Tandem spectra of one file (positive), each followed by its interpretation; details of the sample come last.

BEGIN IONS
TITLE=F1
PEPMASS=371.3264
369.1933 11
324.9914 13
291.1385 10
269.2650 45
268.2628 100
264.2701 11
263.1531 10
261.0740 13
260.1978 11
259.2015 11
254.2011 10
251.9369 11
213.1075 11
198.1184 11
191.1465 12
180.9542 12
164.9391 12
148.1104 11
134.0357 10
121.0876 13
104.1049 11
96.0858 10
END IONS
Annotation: Ion formula probably C21H43N2O3+. A better scan would help confirm this. Some main peaks are unassigned, so the spectrum may be mixed. RT 378 s.

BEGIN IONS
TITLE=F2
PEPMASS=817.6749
784.4884 8
755.3983 8
658.7065 6
640.7944 8
634.5997 8
547.9161 7
524.7649 6
523.7635 8
501.2807 7
476.7615 9
435.2306 7
431.1263 6
416.8047 6
333.9831 7
309.1239 6
249.1771 6
186.0821 10
185.0740 18
184.0730 100
167.0288 8
135.0825 7
104.1068 6 C5H14NO+
END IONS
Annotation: Likely the lipid PC O-38:2 (C46H90NO7P, [M+NH4]+). RT 384 s.

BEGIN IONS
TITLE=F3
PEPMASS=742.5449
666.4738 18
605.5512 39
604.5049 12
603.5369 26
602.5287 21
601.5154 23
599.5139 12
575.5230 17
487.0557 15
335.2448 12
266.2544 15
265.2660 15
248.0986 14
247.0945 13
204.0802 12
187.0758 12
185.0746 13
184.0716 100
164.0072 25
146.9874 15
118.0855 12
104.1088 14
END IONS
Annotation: Fragments with one fitting formula: 118.0855 C5H12NO2+. RT 422 s.

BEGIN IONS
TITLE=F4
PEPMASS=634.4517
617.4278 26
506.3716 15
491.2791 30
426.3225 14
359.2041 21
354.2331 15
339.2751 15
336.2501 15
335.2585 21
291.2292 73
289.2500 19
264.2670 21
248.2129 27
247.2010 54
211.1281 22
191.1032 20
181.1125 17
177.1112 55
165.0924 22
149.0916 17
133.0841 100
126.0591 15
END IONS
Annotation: The ion is C33H64NO10+. RT 432 s.

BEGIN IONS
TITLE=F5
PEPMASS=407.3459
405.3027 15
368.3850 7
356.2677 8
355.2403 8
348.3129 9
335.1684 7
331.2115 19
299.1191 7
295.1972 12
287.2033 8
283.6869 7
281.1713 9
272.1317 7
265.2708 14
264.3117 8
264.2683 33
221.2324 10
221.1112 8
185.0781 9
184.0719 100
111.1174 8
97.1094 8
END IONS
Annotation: Fragments with one fitting formula: 111.1174 C8H15+. RT 461 s.

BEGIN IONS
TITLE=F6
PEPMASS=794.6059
794.6122 6 precursor
652.5320 6
606.5541 9
605.6468 6
605.5532 17 C42H71NO+•
597.4946 6
508.3618 6
506.2823 6
504.3537 8
493.2613 8
409.1974 8
399.0193 7
366.1324 6
353.2910 7
339.2899 6 C21H39O3+
326.2645 6
186.0750 12
185.0758 23
184.0717 100
153.1235 6
127.1462 6
124.9968 9
END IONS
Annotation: Ion C46H85NO7P+, likely [M+H]+ of C46H84NO7P; structure open. Class: Glycerophospholipids. A better scan would help confirm this. RT 463 s.

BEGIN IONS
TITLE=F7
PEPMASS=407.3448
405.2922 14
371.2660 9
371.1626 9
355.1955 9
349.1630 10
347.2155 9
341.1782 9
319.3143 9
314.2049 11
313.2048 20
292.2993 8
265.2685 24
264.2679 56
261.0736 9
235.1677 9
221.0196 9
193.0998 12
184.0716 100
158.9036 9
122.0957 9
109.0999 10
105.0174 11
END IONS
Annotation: Fragments with one fitting formula: 122.0957 C8H12N+, 105.0174 C3H5O4+. RT 464 s.

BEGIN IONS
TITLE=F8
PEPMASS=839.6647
839.6631 12 precursor
836.6028 9
782.5728 11
781.5722 10
780.5403 9
655.5539 10 C38H76N2O4P+
593.5316 9 C33H74N2O4P+
580.5245 11 C36H70NO4+
579.6224 11
579.5331 31
578.5213 18
577.5177 65
565.5189 8
551.5097 8 C34H67N2O3+
510.5318 9
402.3062 9
321.2748 9 C16H37N2O4+
313.2679 15
207.9981 10
185.0742 12
184.0730 100
104.1068 12 C5H14NO+
END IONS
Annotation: A weak lead: PC O-40:5, C48H88NO7P, [M+NH4]+. A better scan would help confirm this. RT 486 s.

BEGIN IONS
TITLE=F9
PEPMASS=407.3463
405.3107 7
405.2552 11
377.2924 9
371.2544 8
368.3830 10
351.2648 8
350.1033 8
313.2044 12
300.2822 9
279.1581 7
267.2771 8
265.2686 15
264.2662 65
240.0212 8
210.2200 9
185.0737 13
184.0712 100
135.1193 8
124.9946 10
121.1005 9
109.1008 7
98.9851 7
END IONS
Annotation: Fragments with one fitting formula: 121.1005 C9H13+, 109.1008 C8H13+. RT 488 s.

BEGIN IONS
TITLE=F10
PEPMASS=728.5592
725.5590 8
591.5488 8
590.5458 6 C38H72NO3+
589.5524 6 C39H73O3+
587.5336 7 C39H71O3+
584.5141 5 C35H71NO3P+
543.4952 6
392.2851 16
363.2658 6
362.2791 13 C19H41NO3P+
361.2701 6 C23H37O3+
340.2876 7
339.2859 25 C21H39O3+
337.2712 30 C21H37O3+
313.2738 5 C19H37O3+
307.2951 15
306.2818 7
270.2298 6
203.1753 6
185.0766 8
184.0722 100
135.1177 6
END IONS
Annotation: Ion formula probably C41H79NO7P+. Class: Glycerophospholipids. A better scan would help confirm this. RT 493 s.

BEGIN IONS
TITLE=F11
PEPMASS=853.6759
851.6953 20
851.5238 11
808.0057 12
807.6180 12 C48H88O7P+
796.6169 16 C46H87NO7P+
794.6055 14 C46H85NO7P+
752.1998 12
672.6208 12
593.5410 11
541.2913 11
386.2884 11
309.2776 12 C20H37O2+
287.9956 11
204.0835 40
186.0773 28
185.0692 13 C11H9N2O+
184.0723 100
183.8759 16
144.0714 13
138.0583 14
126.0592 16
120.9628 11
END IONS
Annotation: Ion formula probably C49H94N2O7P+. RT 506 s.

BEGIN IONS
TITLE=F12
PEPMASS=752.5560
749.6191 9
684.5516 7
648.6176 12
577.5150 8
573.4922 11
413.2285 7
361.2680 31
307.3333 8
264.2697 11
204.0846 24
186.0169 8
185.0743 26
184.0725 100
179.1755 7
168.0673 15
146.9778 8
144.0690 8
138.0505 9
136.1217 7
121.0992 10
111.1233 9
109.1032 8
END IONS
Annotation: Ion formula probably C43H79NO7P+. RT 512 s.

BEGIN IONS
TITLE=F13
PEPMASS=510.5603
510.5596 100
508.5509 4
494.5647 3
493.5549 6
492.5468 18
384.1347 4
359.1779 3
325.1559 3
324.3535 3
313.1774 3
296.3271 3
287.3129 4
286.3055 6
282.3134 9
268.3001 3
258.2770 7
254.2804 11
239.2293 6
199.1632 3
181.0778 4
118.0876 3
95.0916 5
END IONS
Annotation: Ion formula probably C34H72NO+. A better scan would help confirm this. RT 519 s.

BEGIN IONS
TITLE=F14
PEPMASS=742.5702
742.5743 6 precursor
740.5563 4
684.5045 4
683.4933 4
605.5500 13 C39H73O4+
604.5355 8
603.6574 3
603.5352 21 C39H71O4+
602.5265 4 C35H73NO4P+
601.5156 6 C39H69O4+
599.5000 4
537.5254 5
341.3108 3
339.2884 3
306.2749 3
185.0738 5
184.0724 100
164.0091 4 C4H7NO4P+
146.9832 4 C4H4O4P+
END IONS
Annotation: Likely the lipid PC O-34:3 (C42H80NO7P, [M+H]+). A better scan would help confirm this. RT 519 s.

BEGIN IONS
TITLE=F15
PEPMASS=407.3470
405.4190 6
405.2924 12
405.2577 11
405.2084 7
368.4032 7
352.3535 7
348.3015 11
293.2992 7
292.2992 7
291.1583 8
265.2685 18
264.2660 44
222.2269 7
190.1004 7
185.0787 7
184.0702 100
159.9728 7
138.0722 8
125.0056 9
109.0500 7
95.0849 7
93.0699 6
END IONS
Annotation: Fragments with one fitting formula: 95.0849 C7H11+, 93.0699 C7H9+. RT 522 s.

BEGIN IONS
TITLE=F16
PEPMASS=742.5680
742.5607 7
683.5017 3
681.4775 5
605.5486 26 C39H73O4+
604.5373 14
603.5338 32 C39H71O4+
601.5142 9 C39H69O4+
308.3011 3
306.2730 3
185.0741 6
184.0723 100
146.9839 3
END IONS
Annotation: Ion C42H81NO7P+, likely [M+H]+ of C42H80NO7P; structure open. A better scan would help confirm this. RT 547 s.

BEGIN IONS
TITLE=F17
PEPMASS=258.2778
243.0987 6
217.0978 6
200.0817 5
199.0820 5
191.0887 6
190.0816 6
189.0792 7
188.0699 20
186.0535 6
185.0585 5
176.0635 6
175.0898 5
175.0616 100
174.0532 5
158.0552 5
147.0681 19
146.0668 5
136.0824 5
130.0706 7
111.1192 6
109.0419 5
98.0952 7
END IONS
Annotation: Ion formula probably C16H36NO+. Some main peaks are unassigned, so the spectrum may be mixed. RT 549 s.

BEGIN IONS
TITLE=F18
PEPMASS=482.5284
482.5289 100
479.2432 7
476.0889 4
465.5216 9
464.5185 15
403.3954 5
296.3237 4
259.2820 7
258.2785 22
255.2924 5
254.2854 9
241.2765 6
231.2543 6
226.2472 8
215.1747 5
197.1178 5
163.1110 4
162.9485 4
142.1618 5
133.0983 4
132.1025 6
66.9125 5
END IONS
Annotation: Losses from the precursor: H2O to 464.5185. Fragments with one fitting formula: 132.1025 C6H14NO2+. RT 554 s.

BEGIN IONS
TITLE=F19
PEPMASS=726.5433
726.5344 8 precursor
668.4968 9 C38H71NO6P+
585.5201 37 C39H69O3+
545.5103 8
532.5255 8
460.1537 7
392.2870 15
390.2773 11
361.2692 12
339.2918 27 C24H37N+•
338.2764 14
337.2718 100 C21H37O3+
330.2754 8
320.2634 9
307.3058 14
305.2805 8 C21H37O+
286.3043 7
205.2021 9
184.0718 44
164.0465 9 C5H11NO3P+
121.1027 8
120.9671 14 C2H2O4P+
END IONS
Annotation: Ion formula probably C41H77NO7P+. Class: Glycerophospholipids. RT 559 s.

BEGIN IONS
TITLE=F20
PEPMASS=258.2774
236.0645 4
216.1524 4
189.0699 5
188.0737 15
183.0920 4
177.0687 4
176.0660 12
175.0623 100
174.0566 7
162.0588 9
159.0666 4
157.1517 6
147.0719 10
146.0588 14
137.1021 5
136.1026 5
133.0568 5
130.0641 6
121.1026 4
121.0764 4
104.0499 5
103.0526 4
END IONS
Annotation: No annotation. RT 570 s.

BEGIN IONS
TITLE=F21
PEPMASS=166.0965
126.8975 6
125.0848 17
124.0866 100 C6H10N3+
123.0915 10 C7H11N2+
123.0751 15
122.0979 5
120.0789 8
118.0659 7
109.0770 9
107.0623 9
103.0527 13
91.0502 8
83.0714 10
END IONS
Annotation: Ion C8H12N3O+, likely [M+H]+ of C8H11N3O; structure open. A better scan would help confirm this. RT 585 s.
Structure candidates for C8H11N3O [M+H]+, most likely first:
  N-(4,6-dimethylpyrimidin-2-yl)acetamide, CC(=O)Nc1nc(C)cc(C)n1 (0.13)
  other (0.87)

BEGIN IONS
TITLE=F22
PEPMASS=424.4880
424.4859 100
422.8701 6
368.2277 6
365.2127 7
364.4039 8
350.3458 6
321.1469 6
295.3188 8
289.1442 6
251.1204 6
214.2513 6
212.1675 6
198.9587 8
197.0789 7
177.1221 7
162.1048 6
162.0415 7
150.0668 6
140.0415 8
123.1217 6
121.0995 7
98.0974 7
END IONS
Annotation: Ion formula probably C29H62N+. A better scan would help confirm this. RT 605 s.

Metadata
Acquired on: maXis
Run details: run type: blank
Dataset: WinCF pH Experiment Dec 2015
